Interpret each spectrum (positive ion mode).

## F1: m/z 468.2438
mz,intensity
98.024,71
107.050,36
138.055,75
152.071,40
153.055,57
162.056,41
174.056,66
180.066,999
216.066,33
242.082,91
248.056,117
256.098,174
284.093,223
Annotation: Small ions: 153.055 C8H9O3+, 138.055 C7H8NO2+, 98.024 C4H4NO2+. Candidate ion formulas, none certain: C24H38NO6S+ 0.70. If right, neutral C24H37NO6S, [M+H]+. Retention time: 6.4 min.

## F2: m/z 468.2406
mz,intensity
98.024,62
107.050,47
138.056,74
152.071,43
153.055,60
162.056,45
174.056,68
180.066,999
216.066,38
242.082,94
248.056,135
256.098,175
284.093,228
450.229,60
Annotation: Best ion formula, uncertain: C27H34NO6+. This scan alone may not settle the call. Estimated probability 0.66. Retention time: 6.4 min.

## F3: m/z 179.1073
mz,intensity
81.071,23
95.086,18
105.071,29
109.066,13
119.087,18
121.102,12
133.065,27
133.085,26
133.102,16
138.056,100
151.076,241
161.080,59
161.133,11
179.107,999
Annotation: Mass differences fit C2H4 to 151.076, C2H6O to 133.065. C11H15O2+; most likely C11H14O2 as [M+H]+. No structure assigned. Estimated probability 0.78. Retention time: 6.4 min.

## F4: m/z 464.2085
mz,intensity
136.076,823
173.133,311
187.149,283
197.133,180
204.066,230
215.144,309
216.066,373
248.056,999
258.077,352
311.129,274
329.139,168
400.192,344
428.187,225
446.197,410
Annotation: Mass differences fit H2O to 446.197, 2 H2O to 428.187, CH2O2 + H2O to 400.192. Best ion formula, uncertain: C27H30NO6+. Estimated probability 0.84. Retention time: 6.4 min.

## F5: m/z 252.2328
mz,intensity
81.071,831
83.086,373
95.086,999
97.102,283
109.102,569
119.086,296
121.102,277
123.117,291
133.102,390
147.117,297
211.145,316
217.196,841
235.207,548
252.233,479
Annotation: Mass differences fit NH3 to 235.207, H2O + NH3 to 217.196. A weak lead: FA 16:2 amide, C16H29NO, [M+H]+. Estimated probability 0.53. Retention time: 6.4 min.

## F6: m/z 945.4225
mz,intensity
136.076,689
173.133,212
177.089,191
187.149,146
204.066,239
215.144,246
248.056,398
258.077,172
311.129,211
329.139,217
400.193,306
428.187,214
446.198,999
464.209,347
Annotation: Small ions: 173.133 C13H17+, 136.076 C8H10NO+. Possible markers: 136.076 (tyrosine immonium). Retention time: 6.4 min.

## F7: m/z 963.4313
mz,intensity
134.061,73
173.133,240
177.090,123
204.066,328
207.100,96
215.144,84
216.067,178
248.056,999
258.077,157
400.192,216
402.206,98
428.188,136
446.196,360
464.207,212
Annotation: Small ions: 173.133 C13H17+. Retention time: 6.5 min.

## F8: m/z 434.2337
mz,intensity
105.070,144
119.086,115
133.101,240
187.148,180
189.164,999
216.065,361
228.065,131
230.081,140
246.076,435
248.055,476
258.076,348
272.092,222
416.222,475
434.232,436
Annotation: Best ion formula, uncertain: C27H32NO4+. This scan alone may not settle the call. Retention time: 6.6 min.

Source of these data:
Species: Epicoccum nigrum
Mass spectrometer: Q Exactive
Preparation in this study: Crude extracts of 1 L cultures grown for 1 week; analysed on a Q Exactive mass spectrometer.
Sample metadata: time: 1 week; material: crude extract of culture; strain: cf0051; setting: dark
Title: Florida Citrus Strains crude extracts - 02212020
Tags: citrus
